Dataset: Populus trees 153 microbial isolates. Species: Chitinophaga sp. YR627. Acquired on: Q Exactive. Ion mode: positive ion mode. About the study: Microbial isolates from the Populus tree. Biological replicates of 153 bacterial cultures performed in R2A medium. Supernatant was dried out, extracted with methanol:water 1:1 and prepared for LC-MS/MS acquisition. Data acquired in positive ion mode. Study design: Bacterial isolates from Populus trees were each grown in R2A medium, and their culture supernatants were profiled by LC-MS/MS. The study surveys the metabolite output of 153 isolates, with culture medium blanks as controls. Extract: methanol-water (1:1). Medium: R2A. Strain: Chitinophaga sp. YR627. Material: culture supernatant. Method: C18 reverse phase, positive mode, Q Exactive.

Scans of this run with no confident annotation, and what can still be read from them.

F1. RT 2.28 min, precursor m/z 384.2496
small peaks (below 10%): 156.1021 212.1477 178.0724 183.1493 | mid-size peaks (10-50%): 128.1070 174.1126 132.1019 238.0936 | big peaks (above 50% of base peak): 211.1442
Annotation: Likely formula C19H33N3O5 ([M+H]+, ion C19H34N3O5+). This scan alone may not settle the call. Estimated probability 0.90.
Fragment ions: 211.1442 C11H19N2O2+; 174.1126 C8H16NO3+; 156.1021 C8H14NO2+; 132.1019 C6H14NO2+; 128.1070 C7H14NO+

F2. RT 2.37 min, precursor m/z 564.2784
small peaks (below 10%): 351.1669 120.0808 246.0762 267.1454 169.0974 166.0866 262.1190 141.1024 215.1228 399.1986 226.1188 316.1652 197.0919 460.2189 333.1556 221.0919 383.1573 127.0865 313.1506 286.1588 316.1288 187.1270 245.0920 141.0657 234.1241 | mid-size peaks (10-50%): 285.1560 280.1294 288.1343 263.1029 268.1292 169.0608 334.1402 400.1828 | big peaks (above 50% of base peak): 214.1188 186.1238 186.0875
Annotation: By mass alone: 169.0974 C8H13N2O2+, 169.0608 C7H9N2O3+, 166.0866 C9H12NO2+, 141.1024 C7H13N2O+, 120.0808 C8H10N+. No confident formula. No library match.

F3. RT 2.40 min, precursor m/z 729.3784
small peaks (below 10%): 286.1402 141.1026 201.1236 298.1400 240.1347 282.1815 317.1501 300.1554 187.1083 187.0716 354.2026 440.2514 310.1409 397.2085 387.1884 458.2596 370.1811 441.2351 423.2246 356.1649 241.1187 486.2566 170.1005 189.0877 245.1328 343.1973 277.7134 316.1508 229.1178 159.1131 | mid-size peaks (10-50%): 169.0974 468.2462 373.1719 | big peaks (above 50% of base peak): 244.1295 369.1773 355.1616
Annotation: By mass alone: 169.0974 C8H13N2O2+, 141.1026 C7H13N2O+. No confident formula. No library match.

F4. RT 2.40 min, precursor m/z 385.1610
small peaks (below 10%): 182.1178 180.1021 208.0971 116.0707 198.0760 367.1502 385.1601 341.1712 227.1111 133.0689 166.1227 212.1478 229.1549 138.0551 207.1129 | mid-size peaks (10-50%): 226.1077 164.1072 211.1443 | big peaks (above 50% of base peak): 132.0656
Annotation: Tentative composition C17H25N2O8+. This scan alone may not settle the call. Estimated probability 0.71.
Fragment ions: 385.1601 C17H25N2O8+ (precursor); 226.1077 C11H16NO4+; 211.1443 C11H19N2O2+; 208.0971 C11H14NO3+; 182.1178 C10H16NO2+; 180.1021 C10H14NO2+; 164.1072 C10H14NO+; 132.0656 C5H10NO3+; 116.0707 C5H10NO2+

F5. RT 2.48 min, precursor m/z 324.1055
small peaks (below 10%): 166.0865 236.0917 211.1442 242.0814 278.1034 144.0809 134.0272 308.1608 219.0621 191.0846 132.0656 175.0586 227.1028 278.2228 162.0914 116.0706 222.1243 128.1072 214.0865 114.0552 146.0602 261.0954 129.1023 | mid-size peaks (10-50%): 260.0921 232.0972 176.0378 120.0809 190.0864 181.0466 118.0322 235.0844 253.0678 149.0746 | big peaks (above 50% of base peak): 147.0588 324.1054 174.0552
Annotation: Tentative composition C13H19NNaO7+. This ion alone may not settle the call.

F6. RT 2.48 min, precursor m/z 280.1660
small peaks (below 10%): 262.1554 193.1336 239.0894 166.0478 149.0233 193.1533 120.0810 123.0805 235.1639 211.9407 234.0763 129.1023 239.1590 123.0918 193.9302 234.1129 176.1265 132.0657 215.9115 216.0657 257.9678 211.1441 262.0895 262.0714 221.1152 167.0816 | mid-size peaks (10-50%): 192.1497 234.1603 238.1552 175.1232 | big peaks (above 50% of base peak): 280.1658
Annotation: Likely formula C14H21N3O3 ([M+H]+, ion C14H22N3O3+). Estimated probability 0.79.
Fragment ions: 280.1658 C14H22N3O3+ (precursor); 262.1554 C14H20N3O2+ loss of H2O; 238.1552 C12H20N3O2+ loss of C2H2O; 234.1603 C13H20N3O+ loss of CH2O2; 193.1336 C11H17N2O+ loss of C3H5NO2; 192.1497 C11H18N3+ loss of C3H4O3; 175.1232 C11H15N2+; 149.0233 C8H5O3+; 123.0805 C8H11O+; 120.0810 C8H10N+

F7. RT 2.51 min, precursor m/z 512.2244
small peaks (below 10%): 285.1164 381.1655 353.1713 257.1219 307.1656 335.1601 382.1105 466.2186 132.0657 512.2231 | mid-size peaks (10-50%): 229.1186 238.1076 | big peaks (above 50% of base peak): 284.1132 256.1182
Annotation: Tentative formulas, best first: C24H38N3O5S2+ 0.65. The first would be C24H37N3O5S2 as [M+H]+. If C24H38N3O5S2+: fragment formulas: 466.2186 C23H36N3O3S2+, 381.1655 C19H29N2O2S2+, 353.1713 C18H29N2OS2+, 335.1601 C17H23N2O5+, 307.1656 C16H23N2O4+, 284.1132 C14H22NOS2+, 238.1076 C12H16NO4+, 229.1186 C10H17N2O4+. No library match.

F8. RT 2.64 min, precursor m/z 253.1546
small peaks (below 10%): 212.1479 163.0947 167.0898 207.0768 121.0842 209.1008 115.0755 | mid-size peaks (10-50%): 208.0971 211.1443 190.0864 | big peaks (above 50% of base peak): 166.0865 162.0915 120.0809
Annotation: Likely Phe-C4:0, CCCC(=O)NC(Cc1ccccc1)C(=O)O (C13H17NO3, [M+NH4]+). Estimated probability 0.74.
Fragment ions: 211.1443 C11H19N2O2+ loss of C2H2O; 208.0971 C11H14NO3+ loss of C2H7N; 190.0864 C11H12NO2+ loss of C2H9NO; 166.0865 C9H12NO2+ from *NC(Cc1ccccc1)C(=O)O; 162.0915 C10H12NO+ loss of C3H9NO2; 120.0809 C8H10N+ phenylalanine immonium
Possible structures for C13H17NO3 [M+NH4]+ (probability): 74% Phe-C4:0, CCCC(=O)NC(Cc1ccccc1)C(=O)O; 26% other

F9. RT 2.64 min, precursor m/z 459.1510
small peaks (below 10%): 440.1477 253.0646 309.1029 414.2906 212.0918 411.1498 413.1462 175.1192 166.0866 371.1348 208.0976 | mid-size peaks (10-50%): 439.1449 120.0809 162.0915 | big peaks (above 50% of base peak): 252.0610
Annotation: Mass differences fit HF to 439.1449. By mass alone: 120.0809 C8H10N+. No confident formula. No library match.

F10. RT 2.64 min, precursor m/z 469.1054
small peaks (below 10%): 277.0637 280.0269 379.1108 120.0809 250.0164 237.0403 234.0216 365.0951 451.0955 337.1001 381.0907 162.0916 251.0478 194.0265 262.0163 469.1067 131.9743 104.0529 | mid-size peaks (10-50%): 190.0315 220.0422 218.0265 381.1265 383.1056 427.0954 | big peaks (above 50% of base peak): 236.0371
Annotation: Mass differences fit C2H2O to 427.0954, C3H2O3 to 383.1056. By mass alone: 120.0809 C8H10N+. No confident formula. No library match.

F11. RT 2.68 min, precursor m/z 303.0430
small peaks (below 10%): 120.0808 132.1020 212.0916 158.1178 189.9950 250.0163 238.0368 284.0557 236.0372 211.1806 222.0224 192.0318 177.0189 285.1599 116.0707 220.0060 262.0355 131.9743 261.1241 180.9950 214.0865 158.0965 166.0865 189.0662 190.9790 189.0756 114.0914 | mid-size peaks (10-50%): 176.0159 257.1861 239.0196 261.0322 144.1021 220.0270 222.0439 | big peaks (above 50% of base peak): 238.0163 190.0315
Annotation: Mass differences fit C2H2O to 261.0322. No confident formula. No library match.

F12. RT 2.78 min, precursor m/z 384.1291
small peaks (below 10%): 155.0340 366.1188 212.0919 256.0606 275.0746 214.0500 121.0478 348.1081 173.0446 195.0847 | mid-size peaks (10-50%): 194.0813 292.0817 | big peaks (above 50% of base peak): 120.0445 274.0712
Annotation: Tentative composition C17H22NO9+. Estimated probability 0.51.
Fragment ions: 366.1188 C17H20NO8+ loss of H2O; 292.0817 C14H14NO6+ loss of C3H8O3; 274.0712 C14H12NO5+; 256.0606 C14H10NO4+; 212.0919 C10H14NO4+; 194.0813 C10H12NO3+; 155.0340 C7H7O4+; 120.0445 C7H6NO+

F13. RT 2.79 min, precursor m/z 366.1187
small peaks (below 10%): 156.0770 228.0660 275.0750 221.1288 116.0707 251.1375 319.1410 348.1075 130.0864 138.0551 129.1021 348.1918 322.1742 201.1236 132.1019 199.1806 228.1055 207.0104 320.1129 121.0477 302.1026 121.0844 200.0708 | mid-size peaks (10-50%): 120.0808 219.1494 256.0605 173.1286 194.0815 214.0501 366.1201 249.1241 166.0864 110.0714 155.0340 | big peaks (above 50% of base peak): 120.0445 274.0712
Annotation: By mass alone: 173.1286 C8H17N2O2+, 166.0864 C9H12NO2+, 156.0770 C6H10N3O2+, 155.0340 C7H7O4+, 138.0551 C7H8NO2+, 130.0864 C6H12NO2+, 129.1021 C6H13N2O+, 120.0808 C8H10N+, 116.0707 C5H10NO2+, 110.0714 C5H8N3+. No confident formula. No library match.

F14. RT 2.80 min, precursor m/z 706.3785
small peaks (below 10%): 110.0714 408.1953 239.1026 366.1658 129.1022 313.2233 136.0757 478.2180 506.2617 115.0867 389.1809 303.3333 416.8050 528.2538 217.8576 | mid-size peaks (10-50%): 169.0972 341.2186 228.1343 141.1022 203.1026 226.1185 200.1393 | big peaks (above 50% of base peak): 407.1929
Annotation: By mass alone: 169.0972 C8H13N2O2+, 141.1022 C7H13N2O+, 136.0757 C8H10NO+, 129.1022 C6H13N2O+, 110.0714 C5H8N3+. No confident formula. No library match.

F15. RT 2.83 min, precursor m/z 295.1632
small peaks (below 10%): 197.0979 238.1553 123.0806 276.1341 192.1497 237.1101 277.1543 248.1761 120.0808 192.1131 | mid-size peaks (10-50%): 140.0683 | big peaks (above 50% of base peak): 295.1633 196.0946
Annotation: Tentative composition C13H24N2NaO4+. Estimated probability 0.71.
Fragment ions: 295.1633 C13H24N2NaO4+ (precursor); 196.0946 C8H15NNaO3+ loss of C5H9NO; 140.0683 C5H11NNaO2+; 123.0806 C8H11O+

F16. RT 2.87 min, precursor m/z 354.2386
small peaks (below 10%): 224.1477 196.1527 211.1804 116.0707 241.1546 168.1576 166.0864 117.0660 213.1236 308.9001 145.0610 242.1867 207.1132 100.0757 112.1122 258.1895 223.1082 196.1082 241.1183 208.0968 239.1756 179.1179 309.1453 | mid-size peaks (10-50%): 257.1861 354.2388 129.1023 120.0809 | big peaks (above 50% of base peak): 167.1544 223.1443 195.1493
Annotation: Likely formula C18H31N3O4 ([M+H]+, ion C18H32N3O4+). Estimated probability 0.90.
Fragment ions: 354.2388 C18H32N3O4+ (precursor); 257.1861 C13H25N2O3+ loss of C5H7NO; 241.1546 C12H21N2O3+; 223.1443 C12H19N2O2+; 213.1236 C10H17N2O3+; 211.1804 C12H23N2O+; 195.1493 C11H19N2O+; 167.1544 C10H19N2+; 166.0864 C9H12NO2+; 129.1023 C6H13N2O+; 120.0809 C8H10N+; 117.0660 C4H9N2O2+; 116.0707 C5H10NO2+
